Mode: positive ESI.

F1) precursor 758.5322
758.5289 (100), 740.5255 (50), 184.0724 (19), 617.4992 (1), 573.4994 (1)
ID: Tentative formulas, best first: C43H72N3O8+ (score 0.31, explains 90%). Retention 3.8 min.

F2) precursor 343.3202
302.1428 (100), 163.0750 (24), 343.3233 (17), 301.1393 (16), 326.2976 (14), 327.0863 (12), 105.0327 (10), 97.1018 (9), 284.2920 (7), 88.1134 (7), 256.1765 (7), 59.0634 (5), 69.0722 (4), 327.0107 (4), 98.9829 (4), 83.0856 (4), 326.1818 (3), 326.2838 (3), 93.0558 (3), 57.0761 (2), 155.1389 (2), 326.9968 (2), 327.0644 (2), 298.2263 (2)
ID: The ion is C21H43O3+. Much of the strong signal is not assigned to this ion. Retention 3.5 min.

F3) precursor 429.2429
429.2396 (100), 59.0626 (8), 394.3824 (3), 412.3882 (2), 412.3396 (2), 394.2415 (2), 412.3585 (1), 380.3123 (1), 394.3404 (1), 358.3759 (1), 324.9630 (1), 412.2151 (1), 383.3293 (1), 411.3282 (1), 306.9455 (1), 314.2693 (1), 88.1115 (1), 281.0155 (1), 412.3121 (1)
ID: Mass differences fit NH3 to 412.2151. Small ions: 88.1115 C5H14N+. Retention 3.9 min.

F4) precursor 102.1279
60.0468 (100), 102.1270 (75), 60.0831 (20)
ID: Ion formula probably C6H16N+. Retention 3.5 min.

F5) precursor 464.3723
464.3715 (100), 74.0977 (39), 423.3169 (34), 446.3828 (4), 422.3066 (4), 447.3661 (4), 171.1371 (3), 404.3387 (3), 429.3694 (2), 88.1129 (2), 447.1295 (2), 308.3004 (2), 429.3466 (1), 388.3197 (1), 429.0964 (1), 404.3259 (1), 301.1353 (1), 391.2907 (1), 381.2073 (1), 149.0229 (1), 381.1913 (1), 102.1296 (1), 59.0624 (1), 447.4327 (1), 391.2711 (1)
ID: Ion formula probably C26H51NNaO4+. Another ion of the same compound would help confirm this. Retention 3.9 min.

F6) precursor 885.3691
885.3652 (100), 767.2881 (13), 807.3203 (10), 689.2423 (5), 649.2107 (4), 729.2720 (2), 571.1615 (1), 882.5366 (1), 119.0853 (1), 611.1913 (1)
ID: Mass differences fit C6H6 to 807.3203. Small ions: 119.0853 C9H11+. Retention 3.9 min.

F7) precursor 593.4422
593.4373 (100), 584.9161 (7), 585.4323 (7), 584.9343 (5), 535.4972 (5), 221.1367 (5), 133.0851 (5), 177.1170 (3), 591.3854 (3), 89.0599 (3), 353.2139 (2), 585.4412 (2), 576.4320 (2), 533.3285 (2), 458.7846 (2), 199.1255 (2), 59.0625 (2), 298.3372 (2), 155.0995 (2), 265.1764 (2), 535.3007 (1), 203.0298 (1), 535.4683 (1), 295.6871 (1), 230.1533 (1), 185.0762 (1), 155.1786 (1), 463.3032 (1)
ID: Small ions: 155.1786 C11H23+, 89.0599 C4H9O2+. Possible markers: 89.0599 (polyethylene glycol unit). Retention 3.6 min.

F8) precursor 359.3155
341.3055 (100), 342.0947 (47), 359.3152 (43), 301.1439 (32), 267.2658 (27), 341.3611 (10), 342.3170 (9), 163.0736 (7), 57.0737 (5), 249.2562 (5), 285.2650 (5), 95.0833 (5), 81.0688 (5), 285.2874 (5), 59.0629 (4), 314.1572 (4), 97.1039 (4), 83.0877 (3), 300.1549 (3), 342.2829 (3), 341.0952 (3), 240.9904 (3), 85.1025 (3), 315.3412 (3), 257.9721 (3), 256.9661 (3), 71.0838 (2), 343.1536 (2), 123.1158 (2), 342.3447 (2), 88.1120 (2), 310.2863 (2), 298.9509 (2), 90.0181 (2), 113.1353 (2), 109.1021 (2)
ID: The ion is C21H43O4+. This scan alone may not settle the call. Retention 3.7 min.

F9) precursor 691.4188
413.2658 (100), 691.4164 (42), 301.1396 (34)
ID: Ion formula probably C40H60NaO8+. Retention 3.7 min.
Annotated peaks: 301.1396 C16H22NaO4+; 691.4164 precursor

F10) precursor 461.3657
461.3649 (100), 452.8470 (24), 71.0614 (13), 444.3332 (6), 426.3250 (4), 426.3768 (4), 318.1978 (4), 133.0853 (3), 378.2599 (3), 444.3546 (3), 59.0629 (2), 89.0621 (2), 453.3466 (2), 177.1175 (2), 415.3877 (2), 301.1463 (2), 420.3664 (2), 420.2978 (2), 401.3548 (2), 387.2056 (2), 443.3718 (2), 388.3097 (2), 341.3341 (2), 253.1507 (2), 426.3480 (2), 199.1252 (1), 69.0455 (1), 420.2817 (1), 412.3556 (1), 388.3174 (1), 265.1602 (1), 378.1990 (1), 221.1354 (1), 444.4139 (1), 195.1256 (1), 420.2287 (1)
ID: Small ions: 71.0614 C3H7N2+, 69.0455 C3H5N2+. Retention 3.9 min.

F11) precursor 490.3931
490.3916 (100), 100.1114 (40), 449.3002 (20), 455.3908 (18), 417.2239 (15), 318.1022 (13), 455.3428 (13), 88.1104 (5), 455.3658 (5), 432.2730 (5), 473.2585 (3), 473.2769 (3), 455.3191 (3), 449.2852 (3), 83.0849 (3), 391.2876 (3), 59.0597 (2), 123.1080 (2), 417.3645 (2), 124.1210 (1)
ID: Ion formula probably C30H52NO4+. This scan alone may not settle the call. Retention 3.6 min.

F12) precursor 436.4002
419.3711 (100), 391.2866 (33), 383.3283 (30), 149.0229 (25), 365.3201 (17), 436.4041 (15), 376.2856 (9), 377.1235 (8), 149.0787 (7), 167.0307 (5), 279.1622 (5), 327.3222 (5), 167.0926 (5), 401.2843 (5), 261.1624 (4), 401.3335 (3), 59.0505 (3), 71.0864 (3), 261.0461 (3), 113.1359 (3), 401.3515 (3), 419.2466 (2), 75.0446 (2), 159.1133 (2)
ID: Ion formula probably C24H54NO5+. This scan alone may not settle the call. Retention 4.0 min.

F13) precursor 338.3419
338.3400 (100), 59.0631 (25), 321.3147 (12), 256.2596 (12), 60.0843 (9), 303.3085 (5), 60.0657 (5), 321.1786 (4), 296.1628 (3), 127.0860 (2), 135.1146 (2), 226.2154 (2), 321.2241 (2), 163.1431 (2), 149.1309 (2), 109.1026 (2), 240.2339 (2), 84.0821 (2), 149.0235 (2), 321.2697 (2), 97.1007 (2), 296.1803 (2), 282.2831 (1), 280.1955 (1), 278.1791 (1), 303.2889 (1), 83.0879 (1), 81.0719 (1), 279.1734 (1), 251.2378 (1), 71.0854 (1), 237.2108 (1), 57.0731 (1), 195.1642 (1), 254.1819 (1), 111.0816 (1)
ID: Ion formula probably C22H44NO+. The call may need more than this one scan. Retention 3.7 min.

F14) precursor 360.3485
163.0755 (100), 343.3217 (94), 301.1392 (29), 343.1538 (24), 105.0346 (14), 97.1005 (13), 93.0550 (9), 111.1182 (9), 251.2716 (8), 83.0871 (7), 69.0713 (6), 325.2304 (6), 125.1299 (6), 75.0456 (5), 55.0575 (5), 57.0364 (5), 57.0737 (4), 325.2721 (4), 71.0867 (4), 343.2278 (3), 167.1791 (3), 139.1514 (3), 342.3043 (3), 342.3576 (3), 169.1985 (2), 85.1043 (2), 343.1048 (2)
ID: The ion is C21H46NO3+. Retention 3.5 min.

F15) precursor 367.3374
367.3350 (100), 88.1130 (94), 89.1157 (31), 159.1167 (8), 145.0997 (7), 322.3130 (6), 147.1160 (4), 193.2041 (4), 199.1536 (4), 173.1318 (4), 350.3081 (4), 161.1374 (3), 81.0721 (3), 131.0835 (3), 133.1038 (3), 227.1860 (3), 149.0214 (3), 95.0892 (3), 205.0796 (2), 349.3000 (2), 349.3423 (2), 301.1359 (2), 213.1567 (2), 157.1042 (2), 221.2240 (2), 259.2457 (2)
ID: Small ions: 159.1167 C12H15+, 88.1130 C5H14N+. Retention 3.6 min.

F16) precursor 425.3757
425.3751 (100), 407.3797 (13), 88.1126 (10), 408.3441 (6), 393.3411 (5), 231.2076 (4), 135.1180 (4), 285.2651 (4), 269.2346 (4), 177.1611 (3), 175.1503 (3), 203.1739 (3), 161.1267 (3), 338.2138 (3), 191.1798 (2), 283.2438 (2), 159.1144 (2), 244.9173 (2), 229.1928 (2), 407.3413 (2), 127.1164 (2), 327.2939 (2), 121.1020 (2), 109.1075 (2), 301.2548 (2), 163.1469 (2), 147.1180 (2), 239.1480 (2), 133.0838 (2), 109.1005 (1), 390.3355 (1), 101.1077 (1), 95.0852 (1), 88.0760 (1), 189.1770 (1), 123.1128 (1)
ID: Small ions: 147.1180 C11H15+, 135.1180 C10H15+, 121.1020 C9H13+, 101.1077 C5H13N2+, 95.0852 C7H11+, 88.1126 C5H14N+, 88.0760 C4H10NO+. Retention 4.0 min.

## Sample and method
Organism or sample type: Mus musculus
Study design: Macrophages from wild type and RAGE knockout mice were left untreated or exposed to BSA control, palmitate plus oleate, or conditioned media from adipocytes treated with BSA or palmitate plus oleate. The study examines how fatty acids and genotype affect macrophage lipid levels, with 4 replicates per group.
Method: QTOF positive mode
Material: macrophages
Genotype: wild type
Treatment: BSA (control)
Title: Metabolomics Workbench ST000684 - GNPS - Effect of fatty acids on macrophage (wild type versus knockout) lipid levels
